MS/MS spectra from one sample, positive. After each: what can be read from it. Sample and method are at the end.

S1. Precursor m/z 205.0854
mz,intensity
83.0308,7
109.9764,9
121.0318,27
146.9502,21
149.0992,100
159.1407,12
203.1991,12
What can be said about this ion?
Tentative composition C12H13O3+. This scan alone may not settle the call. Much of the strong signal is not assigned to this ion. Elutes at 44.7 min.

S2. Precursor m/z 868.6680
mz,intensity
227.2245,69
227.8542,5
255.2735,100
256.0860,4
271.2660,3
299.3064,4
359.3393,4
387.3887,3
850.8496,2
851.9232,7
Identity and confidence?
Composition C46H94NO13+; not identified further. This scan alone may not settle the call. Much of the strong signal is not assigned to this ion. Elutes at 44.7 min.

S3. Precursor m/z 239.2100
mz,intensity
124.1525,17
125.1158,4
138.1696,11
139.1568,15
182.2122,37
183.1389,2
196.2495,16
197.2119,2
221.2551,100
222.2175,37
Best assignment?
Composition C14H27N2O+; not identified further. This scan alone may not settle the call. Much of the strong signal is not assigned to this ion. Elutes at 44.9 min.

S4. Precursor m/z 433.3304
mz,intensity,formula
90.9689,3,
93.9291,3,
95.0856,11,C7H11+
97.1016,11,C7H13+
98.9841,100,
107.0857,5,C8H11+
109.1012,17,C8H13+
110.0601,10,
111.1171,8,C8H15+
118.1224,10,
120.9673,3,
121.1008,9,C9H13+
122.0597,6,
123.0803,7,C8H11O+
123.1165,19,C9H15+
125.0963,5,C8H13O+
135.1165,8,C10H15+
135.8332,3,
137.1326,9,C10H17+
139.1117,5,C9H15O+
149.0231,38,C8H5O3+
149.0598,5,C9H9O2+
149.0961,23,C10H13O+
151.1472,5,C11H19+
163.1103,4,
165.1623,6,
177.0905,52,C11H13O2+
181.1203,4,
195.1014,30,C11H15O3+
208.9523,14,
210.9488,16,
313.2783,5,
316.3459,6,
415.3940,7,
Which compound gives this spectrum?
Tentative composition C27H45O4+. This scan alone may not settle the call. Elutes at 45.2 min.

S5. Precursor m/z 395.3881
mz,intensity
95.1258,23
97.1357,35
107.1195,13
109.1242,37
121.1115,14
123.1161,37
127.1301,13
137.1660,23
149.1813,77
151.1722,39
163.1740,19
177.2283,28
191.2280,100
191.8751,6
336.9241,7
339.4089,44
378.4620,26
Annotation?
Composition C26H51O2+; not identified further. This scan alone may not settle the call. Much of the strong signal is not assigned to this ion. Elutes at 45.2 min.

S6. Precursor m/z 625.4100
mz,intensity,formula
91.0543,100,C7H7+
95.0492,3,
105.0336,15,C7H5O+
105.0699,4,
111.0441,6,C6H7O2+
171.0804,3,
173.0959,2,
331.1304,12,
387.1926,5,
457.2031,3,
512.2632,3,
513.2667,6,
What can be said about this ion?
Tentative composition C38H57O7+. This ion alone may not settle the call. Elutes at 45.3 min.

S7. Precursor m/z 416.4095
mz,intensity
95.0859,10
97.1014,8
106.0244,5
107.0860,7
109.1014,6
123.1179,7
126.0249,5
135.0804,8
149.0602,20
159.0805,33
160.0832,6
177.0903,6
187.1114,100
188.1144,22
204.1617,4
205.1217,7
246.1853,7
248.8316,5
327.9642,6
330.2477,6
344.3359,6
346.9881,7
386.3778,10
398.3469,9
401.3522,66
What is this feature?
Small ions: 109.1014 C8H13+, 107.0860 C8H11+, 97.1014 C7H13+, 95.0859 C7H11+. Elutes at 45.6 min.

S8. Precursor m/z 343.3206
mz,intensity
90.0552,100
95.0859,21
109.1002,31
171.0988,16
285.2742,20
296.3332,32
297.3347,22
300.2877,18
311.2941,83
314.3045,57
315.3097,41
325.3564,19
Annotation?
Tentative composition C21H43O3+. Elutes at 45.6 min.

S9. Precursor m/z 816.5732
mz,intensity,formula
104.0226,3,
118.0847,3,
118.1445,3,
184.0729,100,C5H15NO4P+
185.0760,11,
209.9745,3,
235.9729,3,
239.9272,3,
243.0867,3,
264.2676,6,C18H34N+
337.8436,3,
435.1161,3,
461.2008,4,
474.3326,3,
479.2077,3,
657.6816,3,
Annotation?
Probably PC 36:3;O2, C44H82NO10P, as [M+H]+. Elutes at 45.9 min.

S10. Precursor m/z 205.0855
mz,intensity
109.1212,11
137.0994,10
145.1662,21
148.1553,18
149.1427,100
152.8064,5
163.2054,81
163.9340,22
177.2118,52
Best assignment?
Tentative composition C12H13O3+. Much of the strong signal is not assigned to this ion. Elutes at 45.9 min.

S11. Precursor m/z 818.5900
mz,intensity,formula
97.1016,6,C7H13+
127.9735,5,
168.1379,12,C10H18NO+
184.0730,100,C5H15NO4P+
241.8879,6,
306.2148,6,
337.2730,78,C21H37O3+
339.2888,99,C21H39O3+
340.6936,6,
461.2018,9,
462.1996,10,C21H35O9P+•
463.2210,13,
464.2234,13,
478.7970,5,
479.2157,14,
480.2210,14,
481.2301,11,
482.2318,17,
510.4138,7,C30H56NO5+
Best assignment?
Tentative composition C44H85NO10P+. Elutes at 45.9 min.

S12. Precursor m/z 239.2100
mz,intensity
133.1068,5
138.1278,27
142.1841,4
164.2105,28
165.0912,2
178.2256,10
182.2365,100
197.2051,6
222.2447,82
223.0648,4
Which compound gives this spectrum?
Composition C14H27N2O+; not identified further. This scan alone may not settle the call. Much of the strong signal is not assigned to this ion. Elutes at 46.0 min.

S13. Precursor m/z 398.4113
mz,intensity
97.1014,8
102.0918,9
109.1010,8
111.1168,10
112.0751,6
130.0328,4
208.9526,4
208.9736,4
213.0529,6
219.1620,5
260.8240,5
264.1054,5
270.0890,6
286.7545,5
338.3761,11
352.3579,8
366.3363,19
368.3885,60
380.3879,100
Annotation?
Small ions: 111.1168 C8H15+, 109.1010 C8H13+, 102.0918 C5H12NO+, 97.1014 C7H13+. Elutes at 46.1 min.

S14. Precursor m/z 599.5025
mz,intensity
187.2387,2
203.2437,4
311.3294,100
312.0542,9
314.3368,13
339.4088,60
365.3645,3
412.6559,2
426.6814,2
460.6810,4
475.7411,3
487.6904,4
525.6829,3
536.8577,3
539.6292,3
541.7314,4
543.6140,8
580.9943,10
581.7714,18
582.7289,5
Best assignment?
Tentative composition C39H67O4+. Elutes at 46.4 min.

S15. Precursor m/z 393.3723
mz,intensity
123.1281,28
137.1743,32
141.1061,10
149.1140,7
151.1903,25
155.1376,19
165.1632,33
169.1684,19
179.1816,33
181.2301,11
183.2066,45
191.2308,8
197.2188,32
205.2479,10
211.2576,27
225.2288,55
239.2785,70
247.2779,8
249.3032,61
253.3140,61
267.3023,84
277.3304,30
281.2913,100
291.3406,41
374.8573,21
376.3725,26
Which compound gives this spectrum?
Tentative composition C26H49O2+. This scan alone may not settle the call. Much of the strong signal is not assigned to this ion. Elutes at 46.5 min.

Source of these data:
Species: Homo sapiens
MS platform: LTQ Orbitrap Velos
Method: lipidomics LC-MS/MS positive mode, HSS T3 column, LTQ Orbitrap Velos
Treatment: mock infection
Time: 48 h
Material: primary human airway epithelial cells
Dataset: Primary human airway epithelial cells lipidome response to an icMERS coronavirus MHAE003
